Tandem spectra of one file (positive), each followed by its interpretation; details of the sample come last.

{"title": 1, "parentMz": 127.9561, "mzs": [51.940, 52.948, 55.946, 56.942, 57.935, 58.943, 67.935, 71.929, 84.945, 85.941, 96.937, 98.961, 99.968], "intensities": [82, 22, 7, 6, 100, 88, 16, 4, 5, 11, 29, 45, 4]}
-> Likely inorganic or metal-containing ion.

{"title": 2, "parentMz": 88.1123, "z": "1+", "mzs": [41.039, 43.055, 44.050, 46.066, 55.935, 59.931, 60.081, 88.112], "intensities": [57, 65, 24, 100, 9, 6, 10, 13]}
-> Likely formula C5H13N ([M+H]+, ion C5H14N+).
Peak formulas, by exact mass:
88.112 C5H14N+ (precursor)
60.081 C3H10N+ loss of C2H4
46.066 C2H8N+ loss of C3H6
44.050 C2H6N+ loss of C3H8
43.055 C3H7+ loss of C2H7N
41.039 C3H5+ loss of C2H9N
Possible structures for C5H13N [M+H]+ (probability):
N-ethylpropan-1-amine, CCCNCC: 16%
N,N-dimethylpropan-1-amine, CCCN(C)C: 8%
N-ethylpropan-2-amine, CCNC(C)C: 4%
methanidyl-methyl-propan-2-ylazanium, [CH2-][NH+](C)C(C)C: 3%
other: 69%

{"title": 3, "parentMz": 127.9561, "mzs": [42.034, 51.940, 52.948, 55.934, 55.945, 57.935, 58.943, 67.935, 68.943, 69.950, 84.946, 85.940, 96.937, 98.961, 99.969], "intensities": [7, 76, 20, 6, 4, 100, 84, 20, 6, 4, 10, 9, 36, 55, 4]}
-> Likely inorganic or metal-containing ion.

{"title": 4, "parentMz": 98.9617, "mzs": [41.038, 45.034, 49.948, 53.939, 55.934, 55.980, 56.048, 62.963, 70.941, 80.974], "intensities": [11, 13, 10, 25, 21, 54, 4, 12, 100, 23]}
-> Likely inorganic or metal-containing ion.

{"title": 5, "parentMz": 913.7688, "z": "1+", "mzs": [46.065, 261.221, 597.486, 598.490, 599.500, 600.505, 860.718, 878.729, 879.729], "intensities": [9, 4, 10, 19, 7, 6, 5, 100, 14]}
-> Precursor loses H2O + NH3 to 878.729. By mass alone: 46.065 C2H8N+. Formula: undetermined. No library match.

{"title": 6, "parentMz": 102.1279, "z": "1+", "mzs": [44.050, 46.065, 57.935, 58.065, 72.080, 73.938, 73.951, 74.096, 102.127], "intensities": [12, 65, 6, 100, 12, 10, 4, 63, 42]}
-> Likely Triethylamine, CCN(CC)CC (C6H15N, [M+H]+).
Peak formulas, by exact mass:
102.127 C6H16N+ (precursor)
74.096 C4H12N+ loss of C2H4
72.080 C4H10N+ loss of C2H6
58.065 C3H8N+ loss of C3H8
46.065 C2H8N+ loss of C4H8
44.050 C2H6N+ loss of C4H10
Possible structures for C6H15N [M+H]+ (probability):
Triethylamine, CCN(CC)CC: 80%
other: 20%

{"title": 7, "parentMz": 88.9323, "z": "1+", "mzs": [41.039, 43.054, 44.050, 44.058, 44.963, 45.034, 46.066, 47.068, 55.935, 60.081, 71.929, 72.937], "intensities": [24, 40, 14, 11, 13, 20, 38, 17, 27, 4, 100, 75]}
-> Probably not a sample metabolite as such: iron adduct ion, FeHO2+.

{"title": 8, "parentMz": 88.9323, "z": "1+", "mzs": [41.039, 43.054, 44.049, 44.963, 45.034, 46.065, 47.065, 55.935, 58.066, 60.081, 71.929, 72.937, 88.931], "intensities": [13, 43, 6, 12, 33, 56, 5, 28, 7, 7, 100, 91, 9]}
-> Probably not a sample metabolite as such: iron adduct ion, FeHO2+.

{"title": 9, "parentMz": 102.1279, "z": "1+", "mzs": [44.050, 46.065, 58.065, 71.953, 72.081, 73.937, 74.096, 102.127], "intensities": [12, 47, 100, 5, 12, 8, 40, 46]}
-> Likely Triethylamine, CCN(CC)CC (C6H15N, [M+H]+). Likely class: Organonitrogen compounds.
Peak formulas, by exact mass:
102.127 C6H16N+ (precursor)
74.096 C4H12N+ loss of C2H4
72.081 C4H10N+ loss of C2H6
58.065 C3H8N+ loss of C3H8
46.065 C2H8N+ loss of C4H8
44.050 C2H6N+ loss of C4H10
Possible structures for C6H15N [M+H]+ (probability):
Triethylamine, CCN(CC)CC: 80%
other: 20%

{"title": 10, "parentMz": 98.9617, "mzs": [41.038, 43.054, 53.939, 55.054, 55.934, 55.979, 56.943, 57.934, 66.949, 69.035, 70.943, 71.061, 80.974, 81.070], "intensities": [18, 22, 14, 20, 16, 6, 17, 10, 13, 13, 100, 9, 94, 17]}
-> Likely inorganic or metal-containing ion.

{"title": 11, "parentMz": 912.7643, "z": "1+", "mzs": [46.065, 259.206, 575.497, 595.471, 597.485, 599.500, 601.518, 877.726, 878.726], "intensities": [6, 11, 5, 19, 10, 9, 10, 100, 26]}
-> Ion formula probably C57H102NO7+.
Peak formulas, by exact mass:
877.726 C57H97O6+ loss of H2O + NH3
601.518 C39H69O4+
597.485 C39H65O4+
595.471 C39H63O4+
259.206 C18H27O+

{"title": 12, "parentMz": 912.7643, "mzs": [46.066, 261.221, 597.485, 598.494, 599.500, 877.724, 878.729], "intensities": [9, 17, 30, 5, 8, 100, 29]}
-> Ion formula probably C57H102NO7+.
Peak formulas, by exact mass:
877.724 C57H97O6+ loss of H2O + NH3
597.485 C39H65O4+
261.221 C18H29O+

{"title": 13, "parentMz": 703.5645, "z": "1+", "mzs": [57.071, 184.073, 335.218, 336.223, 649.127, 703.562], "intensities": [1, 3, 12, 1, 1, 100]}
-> Ion formula probably C45H76NaO4+. This scan alone may not settle the call.

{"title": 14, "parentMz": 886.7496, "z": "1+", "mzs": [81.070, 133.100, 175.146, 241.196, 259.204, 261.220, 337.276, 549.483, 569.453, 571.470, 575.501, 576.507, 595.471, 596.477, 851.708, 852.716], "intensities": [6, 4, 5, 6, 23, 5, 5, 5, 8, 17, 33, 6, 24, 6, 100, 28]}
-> Ion formula C55H100NO7+; adduct and structure open.

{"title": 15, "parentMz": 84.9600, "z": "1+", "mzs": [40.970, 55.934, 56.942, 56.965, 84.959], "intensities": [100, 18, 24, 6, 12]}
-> Likely inorganic or metal-containing ion.

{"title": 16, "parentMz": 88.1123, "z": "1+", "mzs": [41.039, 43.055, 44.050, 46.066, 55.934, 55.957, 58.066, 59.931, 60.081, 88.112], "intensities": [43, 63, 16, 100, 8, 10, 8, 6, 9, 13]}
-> Likely formula C5H13N ([M+H]+, ion C5H14N+). Likely class: Organonitrogen compounds.
Peak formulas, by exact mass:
88.112 C5H14N+ (precursor)
60.081 C3H10N+ loss of C2H4
58.066 C3H8N+ loss of C2H6
46.066 C2H8N+ loss of C3H6
44.050 C2H6N+ loss of C3H8
43.055 C3H7+ loss of C2H7N
41.039 C3H5+ loss of C2H9N
Possible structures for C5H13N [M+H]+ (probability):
N-ethylpropan-1-amine, CCCNCC: 16%
N,N-dimethylpropan-1-amine, CCCN(C)C: 8%
N-ethylpropan-2-amine, CCNC(C)C: 4%
methanidyl-methyl-propan-2-ylazanium, [CH2-][NH+](C)C(C)C: 3%
other: 69%

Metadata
Species: Homo sapiens
Acquired on: 6545 Q-TOF LC/MS
Dose: 15 uL injection
Study: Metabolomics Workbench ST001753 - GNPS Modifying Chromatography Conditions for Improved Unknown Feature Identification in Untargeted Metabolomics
